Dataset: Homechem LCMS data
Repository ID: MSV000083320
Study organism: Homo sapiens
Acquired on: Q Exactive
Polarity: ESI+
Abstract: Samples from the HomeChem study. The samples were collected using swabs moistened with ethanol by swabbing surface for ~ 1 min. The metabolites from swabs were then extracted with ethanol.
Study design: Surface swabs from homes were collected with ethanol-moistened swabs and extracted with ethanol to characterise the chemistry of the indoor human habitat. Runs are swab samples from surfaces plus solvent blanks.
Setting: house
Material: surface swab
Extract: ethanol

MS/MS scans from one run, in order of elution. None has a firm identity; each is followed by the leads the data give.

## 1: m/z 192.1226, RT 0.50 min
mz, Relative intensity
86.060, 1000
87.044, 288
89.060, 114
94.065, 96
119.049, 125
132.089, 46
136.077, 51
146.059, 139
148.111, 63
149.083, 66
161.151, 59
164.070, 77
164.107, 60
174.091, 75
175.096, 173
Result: Tentatively 2-(2-hydroxyethoxy)ethyl 4-aminobutanoate, NCCCC(=O)OCCOCCO (C8H17NO4, [M+H]+).
Candidates for C8H17NO4 [M+H]+, with the chance of each: 2-(2-hydroxyethoxy)ethyl 4-aminobutanoate, NCCCC(=O)OCCOCCO: 0.51; not listed: 0.49
Fragment ions: 86.060 C4H8NO+; 87.044 C4H7O2+; 89.060 C4H9O2+; 94.065 C6H8N+ loss of C2H10O4; 175.096 C8H15O4+ loss of NH3

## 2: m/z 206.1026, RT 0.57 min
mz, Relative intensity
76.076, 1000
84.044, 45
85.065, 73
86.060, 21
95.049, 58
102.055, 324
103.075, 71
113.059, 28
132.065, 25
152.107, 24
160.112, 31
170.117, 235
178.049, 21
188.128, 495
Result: Likely formula C8H15NO5 ([M+H]+, ion C8H16NO5+).
Fragment ions: 76.076 C3H10NO+; 84.044 C4H6NO+; 85.065 C5H9O+; 95.049 C6H7O+; 102.055 C4H8NO2+; 103.075 C5H11O2+

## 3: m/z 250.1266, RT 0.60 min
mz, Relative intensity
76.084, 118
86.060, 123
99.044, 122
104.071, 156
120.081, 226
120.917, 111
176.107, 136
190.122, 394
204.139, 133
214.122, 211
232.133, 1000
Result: Low-mass fragments fit 120.081 C8H10N+, 86.060 C4H8NO+. Often a marker: 120.081 (phenylalanine immonium); isomers are possible.

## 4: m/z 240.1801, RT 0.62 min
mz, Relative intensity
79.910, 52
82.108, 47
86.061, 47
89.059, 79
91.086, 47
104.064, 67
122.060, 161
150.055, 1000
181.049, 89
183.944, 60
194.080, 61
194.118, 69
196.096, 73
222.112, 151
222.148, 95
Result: Composition C10H26NO5+; not identified further. A better scan would help confirm this.

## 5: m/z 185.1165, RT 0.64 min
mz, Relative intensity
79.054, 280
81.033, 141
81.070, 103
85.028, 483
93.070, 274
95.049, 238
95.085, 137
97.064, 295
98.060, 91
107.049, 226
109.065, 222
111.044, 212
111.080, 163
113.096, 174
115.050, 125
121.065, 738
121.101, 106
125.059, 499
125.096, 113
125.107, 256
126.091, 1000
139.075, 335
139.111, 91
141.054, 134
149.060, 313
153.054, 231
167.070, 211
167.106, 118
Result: Likely formula C10H16O3 ([M+H]+, ion C10H17O3+).
Fragment ions: 79.054 C6H7+; 81.033 C5H5O+; 81.070 C6H9+; 85.028 C4H5O2+; 93.070 C7H9+ loss of C3H8O3; 95.049 C6H7O+ loss of C4H10O2; 95.085 C7H11+ loss of C3H6O3; 97.064 C6H9O+ loss of C4H8O2; 107.049 C7H7O+ loss of C3H10O2; 109.065 C7H9O+ loss of C3H8O2; 111.044 C6H7O2+ loss of C4H10O; 111.080 C7H11O+ loss of C3H6O2; 113.096 C7H13O+ loss of C3H4O2; 121.065 C8H9O+ loss of C2H8O2; 121.101 C9H13+ loss of CH2O2 + H2O; 125.059 C7H9O2+ loss of C3H8O; 139.075 C8H11O2+ loss of C2H6O; 139.111 C9H15O+ loss of CH2O2; 141.054 C7H9O3+ loss of C3H8; 167.106 C10H15O2+ loss of H2O

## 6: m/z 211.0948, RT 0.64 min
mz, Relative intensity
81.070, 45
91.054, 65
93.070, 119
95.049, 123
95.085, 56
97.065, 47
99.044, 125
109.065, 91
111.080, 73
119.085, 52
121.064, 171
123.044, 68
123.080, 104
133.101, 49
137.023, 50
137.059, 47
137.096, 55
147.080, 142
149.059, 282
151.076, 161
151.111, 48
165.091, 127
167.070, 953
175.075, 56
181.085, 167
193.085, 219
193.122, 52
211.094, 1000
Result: Tentative composition C9H16NaO4+. This spectrum alone may not be enough to confirm it.

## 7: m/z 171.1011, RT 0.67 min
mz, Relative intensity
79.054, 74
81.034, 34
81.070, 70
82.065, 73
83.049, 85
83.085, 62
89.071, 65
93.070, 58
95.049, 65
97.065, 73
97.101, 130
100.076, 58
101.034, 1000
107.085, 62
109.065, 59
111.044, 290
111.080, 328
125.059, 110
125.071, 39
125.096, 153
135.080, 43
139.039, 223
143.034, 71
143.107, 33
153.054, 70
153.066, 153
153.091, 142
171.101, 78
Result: Likely formula C9H14O3 ([M+H]+, ion C9H15O3+).

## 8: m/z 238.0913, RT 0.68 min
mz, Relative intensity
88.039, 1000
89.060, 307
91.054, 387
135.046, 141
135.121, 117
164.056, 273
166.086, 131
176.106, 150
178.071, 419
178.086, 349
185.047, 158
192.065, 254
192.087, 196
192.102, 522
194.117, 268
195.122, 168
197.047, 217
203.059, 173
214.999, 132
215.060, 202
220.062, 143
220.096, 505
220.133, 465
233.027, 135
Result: Neutral losses: CH2O2 to 192.087, C2H4O2 to 178.071. Low-mass fragments fit 164.056 C6H6N5O+, 91.054 C7H7+, 89.060 C4H9O2+, 88.039 C3H6NO2+. Often a marker: 91.054 (benzyl or tropylium), 89.060 (polyethylene glycol unit); isomers are possible.

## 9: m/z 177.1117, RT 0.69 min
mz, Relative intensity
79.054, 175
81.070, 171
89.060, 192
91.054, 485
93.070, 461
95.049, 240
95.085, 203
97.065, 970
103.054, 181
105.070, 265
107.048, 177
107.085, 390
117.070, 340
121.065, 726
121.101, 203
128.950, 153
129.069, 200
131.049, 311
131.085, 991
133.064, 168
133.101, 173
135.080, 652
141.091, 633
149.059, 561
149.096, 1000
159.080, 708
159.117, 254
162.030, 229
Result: Likely formula C8H16O4 ([M+H]+, ion C8H17O4+).

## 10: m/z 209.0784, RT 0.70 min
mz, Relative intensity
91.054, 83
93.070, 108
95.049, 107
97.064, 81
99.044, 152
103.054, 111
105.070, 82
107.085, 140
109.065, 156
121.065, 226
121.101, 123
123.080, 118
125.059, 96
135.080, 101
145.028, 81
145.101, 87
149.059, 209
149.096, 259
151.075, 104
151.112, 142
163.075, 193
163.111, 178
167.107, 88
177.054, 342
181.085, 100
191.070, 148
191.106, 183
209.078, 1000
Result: Likely formula C9H14O4 ([M+Na]+, ion C9H14NaO4+). Another ion of the same compound would help confirm this.
Fragment ions: 91.054 C7H7+; 93.070 C7H9+; 95.049 C6H7O+; 97.064 C6H9O+; 99.044 C5H7O2+; 103.054 C8H7+; 105.070 C8H9+; 107.085 C8H11+; 109.065 C7H9O+; 121.065 C8H9O+ loss of CH5NaO3; 123.080 C8H11O+ loss of CH3NaO3; 125.059 C7H9O2+ loss of C2H5NaO2; 149.059 C9H9O2+ loss of H5NaO2; 151.075 C9H11O2+ loss of H3NaO2; 209.078 precursor

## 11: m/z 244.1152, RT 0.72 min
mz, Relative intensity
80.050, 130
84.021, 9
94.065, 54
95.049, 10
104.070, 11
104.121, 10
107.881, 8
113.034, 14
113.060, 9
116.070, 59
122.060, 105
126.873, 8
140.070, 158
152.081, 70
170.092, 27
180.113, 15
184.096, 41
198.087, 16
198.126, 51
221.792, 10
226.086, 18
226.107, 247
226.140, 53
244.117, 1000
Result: Tentative composition C11H18NO5+.
Fragment ions: 80.050 C5H6N+; 94.065 C6H8N+; 95.049 C6H7O+; 104.070 C4H10NO2+; 116.070 C5H10NO2+; 122.060 C7H8NO+; 140.070 C7H10NO2+; 184.096 C9H14NO3+ loss of C2H4O2; 226.107 C11H16NO4+ loss of H2O; 244.117 precursor

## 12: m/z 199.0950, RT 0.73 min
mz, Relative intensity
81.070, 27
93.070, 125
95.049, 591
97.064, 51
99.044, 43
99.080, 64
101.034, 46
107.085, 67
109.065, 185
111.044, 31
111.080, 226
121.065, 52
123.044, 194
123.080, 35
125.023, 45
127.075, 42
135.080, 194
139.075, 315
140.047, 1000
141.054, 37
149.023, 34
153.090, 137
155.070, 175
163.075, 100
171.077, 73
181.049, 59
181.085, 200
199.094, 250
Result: Neutral losses: H2O to 181.085, 2 H2O to 163.075, CH2O2 to 153.090, C2H4O2 to 139.075. Low-mass fragments fit 171.077 C7H11N2O3+, 155.070 C8H11O3+, 123.044 C7H7O2+, 121.065 C8H9O+, 111.080 C7H11O+, 109.065 C7H9O+, 107.085 C8H11+, 99.080 C6H11O+, 97.064 C6H9O+, 95.049 C6H7O+, 93.070 C7H9+.

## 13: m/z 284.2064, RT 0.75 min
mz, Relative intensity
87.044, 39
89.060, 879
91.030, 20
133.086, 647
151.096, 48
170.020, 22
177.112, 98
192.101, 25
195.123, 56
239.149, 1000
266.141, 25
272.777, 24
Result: Tentatively 3,6,9,12,15-Pentaoxaheptadecan-1-ol, CCOCCOCCOCCOCCOCCO (C12H26O6, [M+NH4]+). Class: Organooxygen compounds.
Candidates for C12H26O6 [M+NH4]+, with the chance of each: 3,6,9,12,15-Pentaoxaheptadecan-1-ol, CCOCCOCCOCCOCCOCCO: 0.55; not listed: 0.45
Fragment ions: 89.060 C4H9O2+; 133.086 C6H13O3+; 151.096 C6H15O4+; 195.123 C8H19O5+ loss of C4H11NO; 239.149 C10H23O6+ loss of C2H7N

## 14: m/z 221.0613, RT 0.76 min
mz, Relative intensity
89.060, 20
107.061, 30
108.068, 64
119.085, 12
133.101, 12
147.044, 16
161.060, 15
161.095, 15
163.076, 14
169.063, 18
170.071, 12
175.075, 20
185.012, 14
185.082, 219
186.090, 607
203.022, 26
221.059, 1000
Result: Likely formula C10H9ClN4 ([M+H]+, ion C10H10ClN4+).
Fragment ions: 107.061 C6H7N2+; 108.068 C6H8N2+•; 185.082 C10H9N4+ loss of HCl; 186.090 C10H10N4+•; 221.059 precursor

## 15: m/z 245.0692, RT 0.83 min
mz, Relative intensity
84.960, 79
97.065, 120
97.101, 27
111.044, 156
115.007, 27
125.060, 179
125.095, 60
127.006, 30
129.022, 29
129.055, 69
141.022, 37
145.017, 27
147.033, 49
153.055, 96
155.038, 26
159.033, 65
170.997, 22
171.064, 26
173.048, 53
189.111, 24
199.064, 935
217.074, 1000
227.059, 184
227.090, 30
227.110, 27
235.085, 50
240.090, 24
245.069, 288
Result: Likely metal adduct ion.

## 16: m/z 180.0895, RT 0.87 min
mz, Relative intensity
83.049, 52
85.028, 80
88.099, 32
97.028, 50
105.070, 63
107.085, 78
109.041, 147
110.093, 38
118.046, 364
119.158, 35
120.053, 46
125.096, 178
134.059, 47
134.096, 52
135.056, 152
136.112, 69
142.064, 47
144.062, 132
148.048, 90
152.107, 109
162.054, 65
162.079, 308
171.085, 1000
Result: Neutral losses: H2O to 162.079. Low-mass fragments fit 134.096 C9H12N+, 107.085 C8H11+, 105.070 C8H9+.

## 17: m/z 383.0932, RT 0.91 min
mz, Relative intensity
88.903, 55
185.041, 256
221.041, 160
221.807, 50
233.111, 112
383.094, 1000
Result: Tentative composition C15H20NaO10+. A better scan would help confirm this.
Candidates for C15H20O10 [M+Na]+, with the chance of each: COc1cc(C(=O)O)c(OC)cc1OC1OC(CO)C(O)C(O)C1O (in silico): 0.06; Glucosyringic acid, COc1cc(C(=O)O)cc(OC)c1OC1OC(CO)C(O)C(O)C1O: 0.05; COc1cc(C(=O)OC2OC(CO)C(O)C(O)C2O)cc(O)c1OC: 0.05; Benzoic acid + 1O, 2MeO, O-Hex, COc1cc(C(=O)OC2OC(CO)C(O)C(O)C2O)cc(OC)c1O: 0.05; not listed: 0.79
Fragment ions: 185.041 C6H10NaO5+; 221.041 C9H10NaO5+; 383.094 precursor

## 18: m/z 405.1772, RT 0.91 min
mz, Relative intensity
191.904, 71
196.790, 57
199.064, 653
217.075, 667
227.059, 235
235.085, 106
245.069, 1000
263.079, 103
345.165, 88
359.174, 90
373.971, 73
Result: Formula candidates: C17H30N2O7P+ (score 0.10, explains 79%).

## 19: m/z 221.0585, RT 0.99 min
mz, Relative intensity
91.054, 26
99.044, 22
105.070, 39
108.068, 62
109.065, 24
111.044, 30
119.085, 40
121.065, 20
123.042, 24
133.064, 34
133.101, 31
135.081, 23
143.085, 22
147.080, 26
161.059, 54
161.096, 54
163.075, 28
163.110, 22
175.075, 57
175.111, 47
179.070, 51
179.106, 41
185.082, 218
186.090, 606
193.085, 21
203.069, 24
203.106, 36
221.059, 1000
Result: Likely formula C10H9ClN4 ([M+H]+, ion C10H10ClN4+). A better scan would help confirm this.
Fragment ions: 91.054 C7H7+; 105.070 C8H9+; 108.068 C6H8N2+•; 185.082 C10H9N4+ loss of HCl; 186.090 C10H10N4+•; 221.059 precursor
